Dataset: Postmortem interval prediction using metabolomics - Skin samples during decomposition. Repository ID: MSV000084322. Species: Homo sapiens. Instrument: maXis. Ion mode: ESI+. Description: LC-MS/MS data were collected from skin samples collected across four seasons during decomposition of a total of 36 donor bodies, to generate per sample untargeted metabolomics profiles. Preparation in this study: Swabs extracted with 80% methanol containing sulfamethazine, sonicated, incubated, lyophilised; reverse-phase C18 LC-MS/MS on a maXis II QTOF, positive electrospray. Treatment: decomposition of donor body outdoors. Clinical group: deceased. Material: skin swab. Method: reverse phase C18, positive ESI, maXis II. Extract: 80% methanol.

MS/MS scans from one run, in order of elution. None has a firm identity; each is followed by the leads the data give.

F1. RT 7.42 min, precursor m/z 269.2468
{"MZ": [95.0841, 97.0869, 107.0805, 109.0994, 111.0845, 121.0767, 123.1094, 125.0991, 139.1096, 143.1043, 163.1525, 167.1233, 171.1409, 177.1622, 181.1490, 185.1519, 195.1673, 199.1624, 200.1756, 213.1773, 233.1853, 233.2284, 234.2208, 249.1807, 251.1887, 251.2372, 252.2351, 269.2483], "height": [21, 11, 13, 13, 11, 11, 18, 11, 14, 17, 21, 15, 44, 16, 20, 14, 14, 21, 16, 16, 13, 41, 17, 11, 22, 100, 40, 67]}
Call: Ion formula probably C17H33O2+. Some main peaks are unassigned, so the spectrum may be mixed.

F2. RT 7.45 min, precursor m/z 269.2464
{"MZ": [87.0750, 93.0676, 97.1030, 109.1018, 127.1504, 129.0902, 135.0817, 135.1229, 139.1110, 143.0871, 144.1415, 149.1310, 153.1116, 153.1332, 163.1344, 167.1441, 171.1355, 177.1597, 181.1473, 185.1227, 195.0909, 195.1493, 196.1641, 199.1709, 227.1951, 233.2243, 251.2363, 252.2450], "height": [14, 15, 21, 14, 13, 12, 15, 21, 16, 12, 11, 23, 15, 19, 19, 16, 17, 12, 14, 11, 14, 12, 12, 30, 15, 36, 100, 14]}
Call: Tentatively the lipid FA 17:1 (C17H32O2, [M+H]+).

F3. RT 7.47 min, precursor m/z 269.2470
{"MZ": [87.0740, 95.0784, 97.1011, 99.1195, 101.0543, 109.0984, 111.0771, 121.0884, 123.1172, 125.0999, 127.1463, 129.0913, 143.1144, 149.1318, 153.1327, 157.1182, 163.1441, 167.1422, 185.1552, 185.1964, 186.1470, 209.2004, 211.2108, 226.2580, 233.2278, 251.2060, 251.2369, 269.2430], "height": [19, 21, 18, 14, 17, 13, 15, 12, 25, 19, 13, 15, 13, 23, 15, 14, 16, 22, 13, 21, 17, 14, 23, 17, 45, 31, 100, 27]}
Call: Ion formula probably C17H33O2+. Some main peaks are unassigned, so the spectrum may be mixed.

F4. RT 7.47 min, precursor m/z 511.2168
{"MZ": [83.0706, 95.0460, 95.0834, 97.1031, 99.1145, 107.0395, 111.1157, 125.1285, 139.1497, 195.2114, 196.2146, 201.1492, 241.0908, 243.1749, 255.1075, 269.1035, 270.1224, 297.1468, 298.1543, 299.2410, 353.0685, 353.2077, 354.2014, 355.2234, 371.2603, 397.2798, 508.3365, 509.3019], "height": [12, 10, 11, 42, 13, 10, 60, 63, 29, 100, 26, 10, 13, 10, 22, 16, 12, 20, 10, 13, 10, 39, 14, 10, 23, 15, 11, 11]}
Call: Small ions: 139.1497 C10H19+, 111.1157 C8H15+. No formula scored well. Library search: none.

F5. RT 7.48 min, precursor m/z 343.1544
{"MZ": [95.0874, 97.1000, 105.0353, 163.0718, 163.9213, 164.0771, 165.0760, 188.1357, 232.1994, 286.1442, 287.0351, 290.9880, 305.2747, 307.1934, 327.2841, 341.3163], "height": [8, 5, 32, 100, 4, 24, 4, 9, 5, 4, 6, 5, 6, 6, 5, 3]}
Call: Composition C20H23O5+; not identified further. A better scan would help confirm this. Some main peaks are unassigned, so the spectrum may be mixed.

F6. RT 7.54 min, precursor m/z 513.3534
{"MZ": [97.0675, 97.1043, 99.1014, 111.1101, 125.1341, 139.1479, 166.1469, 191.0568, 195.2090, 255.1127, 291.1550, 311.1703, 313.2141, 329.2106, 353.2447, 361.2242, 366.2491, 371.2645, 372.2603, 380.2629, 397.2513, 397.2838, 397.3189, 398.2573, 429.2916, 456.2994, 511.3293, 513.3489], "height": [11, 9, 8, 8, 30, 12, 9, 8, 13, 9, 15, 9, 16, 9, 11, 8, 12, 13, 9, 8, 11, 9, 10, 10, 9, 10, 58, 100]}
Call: Small ions: 139.1479 C10H19+, 125.1341 C9H17+. No formula scored well. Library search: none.

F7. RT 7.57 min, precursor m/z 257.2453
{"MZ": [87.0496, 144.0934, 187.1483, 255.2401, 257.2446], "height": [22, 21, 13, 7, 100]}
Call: Ion formula probably C16H33O2+. A better scan would help confirm this.

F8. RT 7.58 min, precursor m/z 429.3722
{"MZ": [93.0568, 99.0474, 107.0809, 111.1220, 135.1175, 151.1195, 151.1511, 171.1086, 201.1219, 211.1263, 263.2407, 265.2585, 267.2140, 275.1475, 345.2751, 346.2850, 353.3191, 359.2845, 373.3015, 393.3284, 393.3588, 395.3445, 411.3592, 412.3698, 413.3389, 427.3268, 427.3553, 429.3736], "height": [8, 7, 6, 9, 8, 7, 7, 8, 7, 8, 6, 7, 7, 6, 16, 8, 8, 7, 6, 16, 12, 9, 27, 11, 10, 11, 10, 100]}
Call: Ion formula probably C29H49O2+.
